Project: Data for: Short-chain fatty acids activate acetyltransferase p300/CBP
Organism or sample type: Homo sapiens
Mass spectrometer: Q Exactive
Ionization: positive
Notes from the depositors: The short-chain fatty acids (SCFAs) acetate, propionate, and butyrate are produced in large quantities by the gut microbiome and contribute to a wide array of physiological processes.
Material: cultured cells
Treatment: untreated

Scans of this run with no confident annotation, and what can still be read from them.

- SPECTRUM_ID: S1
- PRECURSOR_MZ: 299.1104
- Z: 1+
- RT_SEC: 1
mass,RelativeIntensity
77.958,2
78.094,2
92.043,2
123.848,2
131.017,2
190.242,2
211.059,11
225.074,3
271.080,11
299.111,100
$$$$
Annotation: [M+Na]+ of C12H20O7, probably Triethyl citrate, CCOC(=O)CC(O)(CC(=O)OCC)C(=O)OCC. Class: Carboxylic acids and derivatives. (p = 0.89).
Annotated peaks: 299.111 precursor; 271.080 C10H16NaO7+; 225.074 C9H14NaO5+; 211.059 C8H12NaO5+
Chance of each structure for C12H20O7 [M+Na]+: 0.89 Triethyl citrate, CCOC(=O)CC(O)(CC(=O)OCC)C(=O)OCC; 0.11 none of these

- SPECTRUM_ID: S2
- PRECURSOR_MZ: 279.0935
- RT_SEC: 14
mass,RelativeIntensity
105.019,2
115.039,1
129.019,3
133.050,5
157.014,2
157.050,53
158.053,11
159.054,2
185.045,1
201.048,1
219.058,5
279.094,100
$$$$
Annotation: Ion formula probably C18H16OP+.

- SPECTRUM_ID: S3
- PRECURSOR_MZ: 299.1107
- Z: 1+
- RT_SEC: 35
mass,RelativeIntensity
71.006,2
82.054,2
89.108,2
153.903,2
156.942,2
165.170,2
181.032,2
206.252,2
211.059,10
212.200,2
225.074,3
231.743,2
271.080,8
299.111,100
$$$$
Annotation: [M+Na]+ of C12H20O7, probably Triethyl citrate, CCOC(=O)CC(O)(CC(=O)OCC)C(=O)OCC. Class: Carboxylic acids and derivatives. This scan alone may not settle the call. (p = 0.84).
Annotated peaks: 299.111 precursor; 271.080 C10H16NaO7+; 225.074 C9H14NaO5+; 211.059 C8H12NaO5+
Chance of each structure for C12H20O7 [M+Na]+: 0.84 Triethyl citrate, CCOC(=O)CC(O)(CC(=O)OCC)C(=O)OCC; 0.16 none of these

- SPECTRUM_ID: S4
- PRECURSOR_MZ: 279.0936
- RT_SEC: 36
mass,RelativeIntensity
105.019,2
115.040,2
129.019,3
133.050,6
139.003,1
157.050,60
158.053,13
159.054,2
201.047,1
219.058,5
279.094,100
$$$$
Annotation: Ion formula probably C18H16OP+.

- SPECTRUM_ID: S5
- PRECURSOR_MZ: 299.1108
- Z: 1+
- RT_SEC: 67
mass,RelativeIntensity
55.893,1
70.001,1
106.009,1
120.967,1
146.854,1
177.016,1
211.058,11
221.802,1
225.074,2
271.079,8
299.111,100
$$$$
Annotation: [M+Na]+ of C12H20O7, probably Triethyl citrate, CCOC(=O)CC(O)(CC(=O)OCC)C(=O)OCC. Class: Carboxylic acids and derivatives. (p = 0.90).
Annotated peaks: 299.111 precursor; 271.079 C10H16NaO7+; 225.074 C9H14NaO5+; 211.058 C8H12NaO5+
Chance of each structure for C12H20O7 [M+Na]+: 0.90 Triethyl citrate, CCOC(=O)CC(O)(CC(=O)OCC)C(=O)OCC; 0.10 none of these

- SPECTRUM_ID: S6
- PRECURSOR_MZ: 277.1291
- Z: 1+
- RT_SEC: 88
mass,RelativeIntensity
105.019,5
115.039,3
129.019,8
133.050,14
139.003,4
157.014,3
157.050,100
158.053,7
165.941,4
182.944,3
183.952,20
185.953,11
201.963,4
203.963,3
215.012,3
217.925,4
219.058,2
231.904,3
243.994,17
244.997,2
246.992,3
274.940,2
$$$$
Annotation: [M+H]+ of C12H20O7; probably Triethyl citrate, CCOC(=O)CC(O)(CC(=O)OCC)C(=O)OCC or a near isomer. (p = 0.74).
Annotated peaks: 105.019 C3H5O4+
Chance of each structure for C12H20O7 [M+H]+: 0.37 Triethyl citrate, CCOC(=O)CC(O)(CC(=O)OCC)C(=O)OCC; 0.63 none of these

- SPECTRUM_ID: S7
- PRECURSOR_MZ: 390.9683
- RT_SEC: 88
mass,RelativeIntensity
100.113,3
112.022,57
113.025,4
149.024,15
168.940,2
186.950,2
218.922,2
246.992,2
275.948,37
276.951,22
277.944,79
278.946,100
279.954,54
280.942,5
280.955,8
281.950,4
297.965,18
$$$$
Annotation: Likely inorganic or metal-containing ion. (p = 0.80)

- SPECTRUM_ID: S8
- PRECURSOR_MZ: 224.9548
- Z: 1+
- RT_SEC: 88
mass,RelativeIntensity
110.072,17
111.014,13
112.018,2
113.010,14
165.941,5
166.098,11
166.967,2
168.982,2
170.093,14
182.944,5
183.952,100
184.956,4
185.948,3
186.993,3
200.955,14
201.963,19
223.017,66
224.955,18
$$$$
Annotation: No formula scored well. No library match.

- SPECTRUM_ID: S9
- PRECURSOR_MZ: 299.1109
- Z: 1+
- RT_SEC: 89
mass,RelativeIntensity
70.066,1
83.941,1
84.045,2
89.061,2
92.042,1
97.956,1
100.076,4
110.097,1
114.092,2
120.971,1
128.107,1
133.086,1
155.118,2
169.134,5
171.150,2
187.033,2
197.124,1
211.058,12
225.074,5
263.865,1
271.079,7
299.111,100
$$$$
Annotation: [M+Na]+ of C12H20O7; probably Triethyl citrate, CCOC(=O)CC(O)(CC(=O)OCC)C(=O)OCC or a near isomer. Class: Carboxylic acids and derivatives. (p = 0.79).
Annotated peaks: 299.111 precursor; 271.079 C10H16NaO7+; 225.074 C9H14NaO5+; 211.058 C8H12NaO5+; 133.086 C6H13O3+; 89.061 C4H9O2+
Chance of each structure for C12H20O7 [M+Na]+: 0.35 Triethyl citrate, CCOC(=O)CC(O)(CC(=O)OCC)C(=O)OCC; 0.04 CCOC(=O)C(O)C1CCC(C(O)C(=O)OCC)O1; 0.61 none of these

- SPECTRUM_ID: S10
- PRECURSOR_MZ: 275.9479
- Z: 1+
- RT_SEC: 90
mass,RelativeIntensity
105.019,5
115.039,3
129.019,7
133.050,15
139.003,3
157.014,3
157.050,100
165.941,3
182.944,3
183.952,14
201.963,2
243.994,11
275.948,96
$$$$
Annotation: No formula scored well. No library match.

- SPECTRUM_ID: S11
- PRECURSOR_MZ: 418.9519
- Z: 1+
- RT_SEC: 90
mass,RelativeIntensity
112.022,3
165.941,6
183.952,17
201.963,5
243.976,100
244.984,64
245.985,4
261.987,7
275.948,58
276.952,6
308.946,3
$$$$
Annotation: Likely inorganic or metal-containing ion. (p = 0.80)

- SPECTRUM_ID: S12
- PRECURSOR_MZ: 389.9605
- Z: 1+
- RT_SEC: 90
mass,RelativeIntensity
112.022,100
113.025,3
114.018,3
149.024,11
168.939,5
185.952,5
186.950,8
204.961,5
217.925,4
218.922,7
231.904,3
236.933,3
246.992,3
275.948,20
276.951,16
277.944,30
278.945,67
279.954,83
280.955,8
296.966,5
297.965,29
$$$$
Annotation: Likely inorganic or metal-containing ion. (p = 0.80)

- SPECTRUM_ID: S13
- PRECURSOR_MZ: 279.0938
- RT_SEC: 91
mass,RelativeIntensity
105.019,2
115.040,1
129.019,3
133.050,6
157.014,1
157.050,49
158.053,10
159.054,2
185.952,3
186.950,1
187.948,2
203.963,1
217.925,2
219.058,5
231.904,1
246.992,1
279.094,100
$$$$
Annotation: Ion formula probably C18H16OP+.

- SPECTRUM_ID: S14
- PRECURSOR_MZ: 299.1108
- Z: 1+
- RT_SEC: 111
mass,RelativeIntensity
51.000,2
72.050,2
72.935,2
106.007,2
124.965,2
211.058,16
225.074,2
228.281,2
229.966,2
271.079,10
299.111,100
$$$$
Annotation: [M+Na]+ of C12H20O7, probably Triethyl citrate, CCOC(=O)CC(O)(CC(=O)OCC)C(=O)OCC. Class: Carboxylic acids and derivatives. This scan alone may not settle the call. (p = 0.89).
Annotated peaks: 299.111 precursor; 271.079 C10H16NaO7+; 225.074 C9H14NaO5+; 211.058 C8H12NaO5+
Chance of each structure for C12H20O7 [M+Na]+: 0.89 Triethyl citrate, CCOC(=O)CC(O)(CC(=O)OCC)C(=O)OCC; 0.11 none of these

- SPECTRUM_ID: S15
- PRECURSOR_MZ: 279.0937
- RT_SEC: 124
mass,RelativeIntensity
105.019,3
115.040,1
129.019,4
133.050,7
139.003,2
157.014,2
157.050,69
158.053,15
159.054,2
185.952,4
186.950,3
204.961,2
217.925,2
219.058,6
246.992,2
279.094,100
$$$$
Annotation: Ion formula probably C18H16OP+.

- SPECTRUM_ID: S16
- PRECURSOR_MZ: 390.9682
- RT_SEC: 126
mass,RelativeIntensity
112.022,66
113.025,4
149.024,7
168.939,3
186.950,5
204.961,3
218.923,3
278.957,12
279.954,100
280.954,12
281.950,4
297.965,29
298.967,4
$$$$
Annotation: Likely inorganic or metal-containing ion. (p = 0.80)

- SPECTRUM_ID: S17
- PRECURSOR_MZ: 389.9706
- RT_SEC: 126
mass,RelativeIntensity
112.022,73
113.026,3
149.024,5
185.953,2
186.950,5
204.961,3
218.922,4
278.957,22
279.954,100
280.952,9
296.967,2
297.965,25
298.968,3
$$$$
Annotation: Likely inorganic or metal-containing ion. (p = 0.80)

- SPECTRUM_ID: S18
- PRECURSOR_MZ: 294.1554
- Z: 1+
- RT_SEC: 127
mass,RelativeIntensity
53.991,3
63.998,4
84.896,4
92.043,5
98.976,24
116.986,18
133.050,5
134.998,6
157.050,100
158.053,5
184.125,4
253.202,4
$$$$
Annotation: Tentatively Triethyl citrate, CCOC(=O)CC(O)(CC(=O)OCC)C(=O)OCC (C12H20O7, [M+NH4]+). Class: Carboxylic acids and derivatives. (p = 0.69).
Chance of each structure for C12H20O7 [M+NH4]+: 0.69 Triethyl citrate, CCOC(=O)CC(O)(CC(=O)OCC)C(=O)OCC; 0.03 triethyl 1-hydroxypropane-1,2,3-tricarboxylate, CCOC(=O)CC(C(=O)OCC)C(O)C(=O)OCC; 0.28 none of these

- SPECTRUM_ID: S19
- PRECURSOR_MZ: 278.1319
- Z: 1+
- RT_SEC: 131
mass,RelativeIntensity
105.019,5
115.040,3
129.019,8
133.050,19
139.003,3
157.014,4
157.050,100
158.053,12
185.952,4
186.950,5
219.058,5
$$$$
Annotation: [M+H]+ of C12H20O7, probably Triethyl citrate, CCOC(=O)CC(O)(CC(=O)OCC)C(=O)OCC. What was isolated is the M+1 isotope of that ion. (p = 0.80)

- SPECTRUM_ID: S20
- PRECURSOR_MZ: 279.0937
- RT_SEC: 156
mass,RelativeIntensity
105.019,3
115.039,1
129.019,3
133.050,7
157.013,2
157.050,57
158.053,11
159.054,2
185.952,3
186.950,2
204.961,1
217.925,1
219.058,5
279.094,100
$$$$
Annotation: Ion formula probably C18H16OP+.

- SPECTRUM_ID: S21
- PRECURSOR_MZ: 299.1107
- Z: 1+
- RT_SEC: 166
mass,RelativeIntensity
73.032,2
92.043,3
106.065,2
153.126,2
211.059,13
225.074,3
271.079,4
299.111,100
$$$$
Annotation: [M+Na]+ of C12H20O7, probably Triethyl citrate, CCOC(=O)CC(O)(CC(=O)OCC)C(=O)OCC. Class: Carboxylic acids and derivatives. (p = 0.89).
Annotated peaks: 299.111 precursor; 271.079 C10H16NaO7+; 225.074 C9H14NaO5+; 211.059 C8H12NaO5+; 153.126 C8H18NaO+
Chance of each structure for C12H20O7 [M+Na]+: 0.89 Triethyl citrate, CCOC(=O)CC(O)(CC(=O)OCC)C(=O)OCC; 0.11 none of these

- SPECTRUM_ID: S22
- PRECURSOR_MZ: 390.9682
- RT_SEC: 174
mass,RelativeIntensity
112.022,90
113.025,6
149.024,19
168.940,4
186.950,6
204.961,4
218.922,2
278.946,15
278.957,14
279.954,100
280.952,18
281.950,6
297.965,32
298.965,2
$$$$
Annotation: Likely inorganic or metal-containing ion. (p = 0.80)
